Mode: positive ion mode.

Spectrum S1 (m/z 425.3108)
57.0342 7 C3H5O+
57.0706 3
59.0498 100 C3H7O+
74.0970 25
75.1002 4
95.0493 2
99.0809 2
117.0910 13 C6H13O2+
218.1224 8
Result: Tentatively CC(O)COCC(C)OCC(C)OCC(C)OCC(C)OCC(C)OCC(C)O or a related isomer (C21H44O8, [M+H]+). Class: Organooxygen compounds. Observed at 6.2 min.
Possible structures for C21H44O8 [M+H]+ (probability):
PPG (7), CC(O)COC(C)COC(C)COC(C)COC(C)COC(C)COC(C)CO, p=0.30
CC(O)COCC(C)OCC(C)OCC(C)OCC(C)OCC(C)OCC(C)O, p=0.04
other, p=0.66

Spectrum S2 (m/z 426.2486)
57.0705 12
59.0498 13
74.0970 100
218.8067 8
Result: Tentative formulas, best first: C22H36NO7+ (score 0.81, explains 73%). If C22H36NO7+: assigned ions: 59.0498 C3H7O+, 57.0705 C4H9+. Observed at 6.3 min.

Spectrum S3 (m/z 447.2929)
57.0706 2 C4H9+
64.8962 1
65.9263 1
74.0970 19
75.1004 3
81.0709 2 C6H9+
81.9917 1
83.0497 2 C5H7O+
95.0864 3 C7H11+
105.0702 2 C8H9+
107.0858 3 C8H11+
109.0656 2 C7H9O+
119.9897 1
123.0811 2 C8H11O+
125.0598 1 C7H9O2+
131.0857 2 C10H11+
135.0810 3 C9H11O+
147.0793 3
153.0558 2 C8H9O3+
157.1019 2 C12H13+
159.1164 3 C12H15+
161.0958 2 C11H13O+
173.0961 2 C12H13O+
183.1167 2 C14H15+
197.0967 2
237.1262 3
241.1218 2
277.7658 2
281.1563 2
295.1341 2
309.1470 2
429.1915 2
447.2931 100 C21H44NaO8+ precursor
Result: Ion formula C21H44NaO8+; adduct and structure open. Class: Organooxygen compounds. Another ion of the same compound would help confirm this. Observed at 6.3 min.

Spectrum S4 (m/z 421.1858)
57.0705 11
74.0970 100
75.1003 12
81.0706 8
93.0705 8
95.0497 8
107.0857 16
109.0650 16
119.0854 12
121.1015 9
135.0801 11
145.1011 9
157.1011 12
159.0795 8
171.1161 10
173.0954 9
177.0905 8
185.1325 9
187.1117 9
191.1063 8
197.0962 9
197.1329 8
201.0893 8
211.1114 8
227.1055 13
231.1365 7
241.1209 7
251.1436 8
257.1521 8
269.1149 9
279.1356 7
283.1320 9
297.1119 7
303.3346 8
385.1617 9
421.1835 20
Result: Ion formula probably C22H29O8+. Observed at 6.1 min.

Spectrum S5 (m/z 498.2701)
57.0705 11 C4H9+
74.0970 100 C4H12N+
218.0665 10 C8H12NO6+
303.3359 2
Result: Ion formula probably C25H40NO9+. Another ion of the same compound would help confirm this. Observed at 5.5 min.

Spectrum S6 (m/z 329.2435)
74.0967 13 C4H12N+
88.1126 12 C5H14N+
105.0699 10 C8H9+
107.0857 10 C8H11+
114.0916 100 C6H12NO+
119.0850 11 C9H11+
131.0856 13 C10H11+
145.1008 10 C11H13+
147.0802 11 C10H11O+
155.0856 12 C12H11+
157.1009 15 C12H13+
161.0956 11 C11H13O+
170.1538 60 C10H20NO+
183.1169 12 C14H15+
187.1119 10
195.1163 20
197.1322 13 C15H17+
198.1491 77 C11H20NO2+
199.1126 13
209.1321 17
217.8311 30
223.1115 13
223.1477 12
225.1264 10
227.1069 12
227.1427 11
237.1261 17
241.1211 18
255.1367 21
255.1694 10
265.1208 14
269.1159 16
269.1529 17
283.1321 20
283.1688 17
301.1439 13
Result: C17H33N2O4+; most likely C17H32N2O4 as [M+H]+. No structure assigned. Observed at 5.5 min.

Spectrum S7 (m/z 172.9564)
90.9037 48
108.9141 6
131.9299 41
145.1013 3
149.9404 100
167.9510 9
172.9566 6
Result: Reads as inorganic or metal-containing ion. Observed at 6.1 min.

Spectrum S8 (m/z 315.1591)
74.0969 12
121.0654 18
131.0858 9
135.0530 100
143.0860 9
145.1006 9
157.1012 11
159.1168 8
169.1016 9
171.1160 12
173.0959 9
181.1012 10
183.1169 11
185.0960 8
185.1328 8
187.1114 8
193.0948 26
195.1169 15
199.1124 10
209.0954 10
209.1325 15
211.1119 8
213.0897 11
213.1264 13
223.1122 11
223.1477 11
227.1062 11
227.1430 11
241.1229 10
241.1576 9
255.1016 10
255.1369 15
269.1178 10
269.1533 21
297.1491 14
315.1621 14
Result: Ion formula C19H23O4+; adduct and structure open. Observed at 5.6 min.

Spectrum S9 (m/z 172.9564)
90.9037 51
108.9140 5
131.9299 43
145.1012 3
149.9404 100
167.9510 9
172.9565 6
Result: Reads as inorganic or metal-containing ion. Observed at 5.5 min.

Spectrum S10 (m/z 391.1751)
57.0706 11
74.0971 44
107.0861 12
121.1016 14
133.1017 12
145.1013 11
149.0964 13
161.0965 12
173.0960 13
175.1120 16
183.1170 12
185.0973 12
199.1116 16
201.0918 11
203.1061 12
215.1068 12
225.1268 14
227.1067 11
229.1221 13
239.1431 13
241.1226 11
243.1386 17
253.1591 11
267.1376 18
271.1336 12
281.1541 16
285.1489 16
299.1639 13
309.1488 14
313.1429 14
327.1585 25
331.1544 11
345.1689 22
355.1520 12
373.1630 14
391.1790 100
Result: Losses from the precursor: C2H4O2 to 331.1544, C6H10O5 to 229.1221. Low-mass fragments fit 149.0964 C10H13O+, 145.1013 C11H13+, 133.1017 C10H13+, 121.1016 C9H13+, 107.0861 C8H11+, 74.0971 C4H12N+. Observed at 6.1 min.

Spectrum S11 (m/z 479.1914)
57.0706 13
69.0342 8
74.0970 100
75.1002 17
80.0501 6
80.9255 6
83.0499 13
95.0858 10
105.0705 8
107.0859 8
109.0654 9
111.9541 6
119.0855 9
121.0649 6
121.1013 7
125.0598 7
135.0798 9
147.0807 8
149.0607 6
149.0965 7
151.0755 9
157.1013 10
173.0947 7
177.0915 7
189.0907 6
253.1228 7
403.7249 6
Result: Low-mass fragments fit 157.1013 C12H13+, 149.0965 C10H13O+, 125.0598 C7H9O2+, 121.1013 C9H13+, 121.0649 C8H9O+, 119.0855 C9H11+, 109.0654 C7H9O+, 107.0859 C8H11+, 105.0705 C8H9+, 95.0858 C7H11+, 80.0501 C5H6N+, 74.0970 C4H12N+. Observed at 5.8 min.

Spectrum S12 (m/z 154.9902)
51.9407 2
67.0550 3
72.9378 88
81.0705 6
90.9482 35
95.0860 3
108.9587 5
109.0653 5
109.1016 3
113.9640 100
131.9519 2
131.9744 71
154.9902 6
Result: Reads as inorganic or metal-containing ion. Observed at 5.7 min.

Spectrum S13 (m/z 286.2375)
57.0704 11 C4H9+
74.0970 100 C4H12N+
182.0467 5
222.8458 9
Result: C16H32NO3+; most likely C16H31NO3 as [M+H]+. No structure assigned. Observed at 5.9 min.

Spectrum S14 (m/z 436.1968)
57.0704 13 C4H9+
69.0339 8 C4H5O+
74.0972 100
75.1003 12
93.0708 6 C7H9+
95.0498 6 C6H7O+
107.0860 7 C8H11+
109.0651 9 C7H9O+
119.0852 10 C9H11+
131.0853 8 C10H11+
145.0642 6 C10H9O+
159.1170 9 C12H15+
161.0591 7
169.1024 7 C13H13+
171.1157 6
199.1108 6
203.1069 6 C13H15O2+
213.1270 6
215.1084 7
229.1227 6 C15H17O2+
239.1424 5
253.1207 9
255.1369 7
267.1388 7 C18H19O2+
281.1183 8
281.1521 6
299.1633 11
327.1575 12
345.1673 8
373.1630 7
419.1693 7
Result: Ion formula probably C22H30NO8+. Observed at 5.6 min.

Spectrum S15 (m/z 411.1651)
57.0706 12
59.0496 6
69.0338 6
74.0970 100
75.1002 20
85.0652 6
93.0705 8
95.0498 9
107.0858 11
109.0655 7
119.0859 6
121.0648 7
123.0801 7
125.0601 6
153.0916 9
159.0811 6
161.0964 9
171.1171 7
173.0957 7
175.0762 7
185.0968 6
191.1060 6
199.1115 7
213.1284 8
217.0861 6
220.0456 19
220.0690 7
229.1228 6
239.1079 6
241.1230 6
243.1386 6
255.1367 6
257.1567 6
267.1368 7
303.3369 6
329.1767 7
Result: Ion formula probably C20H27O9+. Some main peaks are unassigned, so the spectrum may be mixed. Observed at 5.9 min.

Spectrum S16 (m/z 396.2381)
57.0706 11 C4H9+
74.0970 100 C4H12N+
161.0960 2
185.0959 2
269.1562 2
303.3154 3
315.1599 3
333.1697 3
361.1646 4
Result: Ion formula probably C21H34NO6+. This scan alone may not settle the call. Observed at 5.9 min.

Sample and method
Source given for the study: environmental samples
Mass spectrometer: Q Exactive
Setting: CTD cast seawater
Method: LC-MS/MS positive mode, Q Exactive
Material: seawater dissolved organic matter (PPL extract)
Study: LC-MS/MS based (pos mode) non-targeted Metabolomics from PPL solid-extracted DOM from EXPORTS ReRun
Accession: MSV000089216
